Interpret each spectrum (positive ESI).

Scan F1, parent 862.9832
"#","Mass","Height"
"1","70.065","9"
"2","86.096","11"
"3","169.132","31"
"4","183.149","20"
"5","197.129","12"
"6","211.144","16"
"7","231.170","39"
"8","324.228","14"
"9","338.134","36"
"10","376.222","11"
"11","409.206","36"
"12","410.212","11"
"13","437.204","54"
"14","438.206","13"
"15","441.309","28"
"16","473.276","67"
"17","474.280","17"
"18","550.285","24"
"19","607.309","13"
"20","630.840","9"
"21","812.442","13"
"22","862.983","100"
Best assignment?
Fragments with one fitting formula: 86.096 C5H12N+, 70.065 C4H8N+. Formula: undetermined. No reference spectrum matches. Retention time: 5.1 min.

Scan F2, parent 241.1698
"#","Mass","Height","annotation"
"1","121.076","23","C7H9N2+"
"2","139.086","15",""
"3","183.091","7","C12H11N2+ (loss of C4H10)"
"4","197.110","13",""
"5","198.115","9","C13H14N2+•"
"6","199.123","18","C13H15N2+ (loss of C3H6)"
"7","200.130","4",""
"8","225.140","47",""
"9","226.146","27","C15H18N2+•"
"10","227.147","4",""
"11","241.169","100","precursor"
What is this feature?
Likely formula C16H20N2 ([M+H]+, ion C16H21N2+). Confidence 0.93. Retention time: 6.6 min.

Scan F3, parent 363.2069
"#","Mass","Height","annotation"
"1","103.053","7","C8H7+"
"2","107.049","4","C7H7O+"
"3","131.050","3","C9H7O+"
"4","132.053","2",""
"5","199.122","11","C13H15N2+"
"6","200.125","3",""
"7","214.147","13","C14H18N2+•"
"8","215.154","55","C14H19N2+"
"9","216.159","8",""
"10","227.156","7",""
"11","271.142","3",""
"12","317.199","2",""
"13","363.206","100","precursor"
What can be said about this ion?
Likely formula C23H26N2O2 ([M+H]+, ion C23H27N2O2+). Confidence 0.85. Retention time: 5.1 min.

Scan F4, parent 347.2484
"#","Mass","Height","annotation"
"1","105.070","18","C8H9+"
"2","133.101","100","C10H13+"
"3","134.104","11",""
"4","213.139","3",""
"5","215.152","3",""
"6","347.248","25","precursor"
Which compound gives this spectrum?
Tentative composition C24H31N2+. This scan alone may not settle the call. Confidence 0.89. Retention time: 6.4 min.
Ranked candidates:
Cc1cc(C)c(C[n+]2cn(-c3c(C)cc(C)cc3C)c(C)c2C)c(C)c1 as [M]+: 8%
Cc1cc(C)c(C[n+]2cn(-c3ccccc3C(C)C)c(C)c2C)c(C)c1 as [M]+: 4%
Cc1cc(C)cc(CC2=NN=C(CCc3ccccc3C(C)C)C2C)c1 as [M+H]+: 3%
other: 85%

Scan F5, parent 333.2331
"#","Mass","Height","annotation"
"1","133.102","7","C10H13+"
"2","149.058","3",""
"3","157.102","2",""
"4","171.091","8","C11H11N2+"
"5","172.095","1",""
"6","198.116","1",""
"7","201.057","2",""
"8","213.139","39","C14H17N2+"
"9","214.142","5",""
"10","286.147","1",""
"11","289.171","1",""
"12","291.188","3",""
"13","317.201","7","C22H25N2+ (loss of CH4)"
"14","318.208","7",""
"15","319.211","2",""
"16","333.233","100","precursor"
Identity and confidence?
Tentative composition C23H29N2+. Confidence 0.60. Retention time: 6.1 min.

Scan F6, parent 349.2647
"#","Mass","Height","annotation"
"1","91.056","2",""
"2","105.070","7","C8H9+"
"3","133.100","15",""
"4","134.105","2",""
"5","158.097","6","C11H12N+"
"6","200.145","4",""
"7","211.113","2",""
"8","215.154","6","C14H19N2+"
"9","227.158","2",""
"10","242.976","2",""
"11","253.170","45","C17H21N2+ (loss of C7H12)"
"12","254.174","7",""
"13","307.216","2",""
"14","347.246","3",""
"15","349.264","100","precursor"
Annotation?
Tentative composition C24H33N2+. This scan alone may not settle the call. Confidence 0.61. Retention time: 6.6 min.

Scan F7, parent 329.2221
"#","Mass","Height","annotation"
"1","173.107","2",""
"2","199.122","20","C13H15N2+"
"3","200.128","6",""
"4","213.138","3","C14H17N2+"
"5","214.146","22","C14H18N2+•"
"6","215.154","48","C14H19N2+"
"7","216.156","6",""
"8","329.222","100","precursor"
What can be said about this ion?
Tentative composition C20H29N2O2+. Confidence 0.65. Retention time: 5.1 min.

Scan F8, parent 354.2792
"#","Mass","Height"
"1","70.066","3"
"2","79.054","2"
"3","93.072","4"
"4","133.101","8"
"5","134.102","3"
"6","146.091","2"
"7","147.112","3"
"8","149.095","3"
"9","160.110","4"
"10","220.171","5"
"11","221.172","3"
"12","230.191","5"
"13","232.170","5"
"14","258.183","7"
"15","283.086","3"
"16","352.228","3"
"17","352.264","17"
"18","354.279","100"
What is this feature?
Tentative composition C24H36NO+. Retention time: 5.9 min.

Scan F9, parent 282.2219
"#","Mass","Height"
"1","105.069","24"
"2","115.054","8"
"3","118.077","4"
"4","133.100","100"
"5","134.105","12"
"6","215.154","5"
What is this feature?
Fragments with one fitting formula: 115.054 C9H7+, 105.069 C8H9+. Formula: undetermined. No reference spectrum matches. Retention time: 5.8 min.

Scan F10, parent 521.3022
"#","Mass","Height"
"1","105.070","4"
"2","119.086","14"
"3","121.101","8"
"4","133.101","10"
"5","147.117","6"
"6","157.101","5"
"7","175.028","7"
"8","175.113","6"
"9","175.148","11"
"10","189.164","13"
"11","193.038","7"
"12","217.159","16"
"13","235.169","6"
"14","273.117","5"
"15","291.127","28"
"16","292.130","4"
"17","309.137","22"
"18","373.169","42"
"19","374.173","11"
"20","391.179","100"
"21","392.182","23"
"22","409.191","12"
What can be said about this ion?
Fragments with one fitting formula: 157.101 C12H13+, 147.117 C11H15+, 133.101 C10H13+, 121.101 C9H13+, 119.086 C9H11+. Formula: undetermined. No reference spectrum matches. Retention time: 7.1 min.

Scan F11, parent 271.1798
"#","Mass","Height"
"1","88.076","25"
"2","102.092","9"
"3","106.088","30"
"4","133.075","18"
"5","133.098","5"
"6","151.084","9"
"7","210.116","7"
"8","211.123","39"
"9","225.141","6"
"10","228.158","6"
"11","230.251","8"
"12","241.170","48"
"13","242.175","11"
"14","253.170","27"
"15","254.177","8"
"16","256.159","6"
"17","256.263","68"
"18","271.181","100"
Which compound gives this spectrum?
Losses from the precursor: H2O to 253.170, CH2O to 241.170. Fragments with one fitting formula: 102.092 C5H12NO+. Formula: undetermined. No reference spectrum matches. Retention time: 5.8 min.

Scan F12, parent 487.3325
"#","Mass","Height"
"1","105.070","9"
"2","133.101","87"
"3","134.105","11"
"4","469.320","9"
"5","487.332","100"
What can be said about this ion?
Candidate ion formulas, none certain: C32H43N2O2+ 0.63. If right, neutral C32H42N2O2, [M+H]+. Under C32H43N2O2+: main product ions: 133.101 C10H13+, 105.070 C8H9+. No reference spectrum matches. Retention time: 6.5 min.

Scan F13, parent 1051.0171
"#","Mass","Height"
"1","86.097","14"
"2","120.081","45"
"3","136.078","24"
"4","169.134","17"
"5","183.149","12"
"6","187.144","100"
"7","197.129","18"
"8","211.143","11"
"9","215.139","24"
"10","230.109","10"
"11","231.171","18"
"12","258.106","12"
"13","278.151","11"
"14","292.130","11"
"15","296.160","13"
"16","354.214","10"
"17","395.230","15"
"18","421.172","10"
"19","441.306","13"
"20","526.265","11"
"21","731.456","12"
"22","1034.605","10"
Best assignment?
Fragments with one fitting formula: 169.134 C9H17N2O+, 120.081 C8H10N+, 86.097 C5H12N+. Formula: undetermined. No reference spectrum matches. Retention time: 5.6 min.

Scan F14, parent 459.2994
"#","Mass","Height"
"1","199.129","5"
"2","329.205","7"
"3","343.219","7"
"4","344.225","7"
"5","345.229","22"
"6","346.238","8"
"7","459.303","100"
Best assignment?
Tentative composition C30H39N2O2+. This scan alone may not settle the call. Retention time: 6.7 min.

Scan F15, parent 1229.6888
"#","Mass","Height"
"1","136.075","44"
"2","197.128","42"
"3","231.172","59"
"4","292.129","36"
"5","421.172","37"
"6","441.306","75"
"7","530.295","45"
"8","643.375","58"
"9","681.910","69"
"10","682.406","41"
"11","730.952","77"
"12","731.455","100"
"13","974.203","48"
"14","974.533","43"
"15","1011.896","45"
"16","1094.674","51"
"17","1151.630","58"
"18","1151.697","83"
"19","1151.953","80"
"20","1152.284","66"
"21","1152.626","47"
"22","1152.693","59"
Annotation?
Fragments with one fitting formula: 136.075 C8H10NO+. Formula: undetermined. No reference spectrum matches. Retention time: 5.1 min.

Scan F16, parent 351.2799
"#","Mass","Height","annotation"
"1","105.071","14","C8H9+"
"2","133.101","100","C10H13+"
"3","134.105","8",""
"4","217.169","5",""
"5","349.264","4",""
"6","351.280","66","precursor"
Which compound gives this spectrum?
Likely formula C24H34N2 ([M+H]+, ion C24H35N2+). Confidence 0.83. Retention time: 6.6 min.
Ranked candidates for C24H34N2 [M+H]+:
1,4-bis[(4-propan-2-ylphenyl)methyl]piperazine, CC(C)c1ccc(CN2CCN(Cc3ccc(C(C)C)cc3)CC2)cc1: 28%
other: 72%

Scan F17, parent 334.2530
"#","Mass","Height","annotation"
"1","105.070","16","C8H9+"
"2","133.101","100","C10H13+"
"3","134.103","11",""
"4","200.145","5",""
"5","332.239","9",""
"6","334.252","4","precursor"
Best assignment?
Tentative composition C24H32N+. Confidence 0.84. Retention time: 6.4 min.

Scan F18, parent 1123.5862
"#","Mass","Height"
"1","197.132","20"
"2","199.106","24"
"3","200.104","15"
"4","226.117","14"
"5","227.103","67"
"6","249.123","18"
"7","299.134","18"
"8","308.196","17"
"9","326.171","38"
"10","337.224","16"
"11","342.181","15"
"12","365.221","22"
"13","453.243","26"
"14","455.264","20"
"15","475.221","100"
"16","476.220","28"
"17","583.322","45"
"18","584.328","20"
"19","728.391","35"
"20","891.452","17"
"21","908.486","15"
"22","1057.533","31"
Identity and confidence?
Formula: undetermined. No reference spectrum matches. Retention time: 5.4 min.

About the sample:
Source given for the study: food metagenome
MS platform: maXis
Method: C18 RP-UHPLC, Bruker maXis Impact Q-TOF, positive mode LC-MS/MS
Material: food and beverage
Extract: ethanol
Data set: Global Foodomics dataset 3500
Accession: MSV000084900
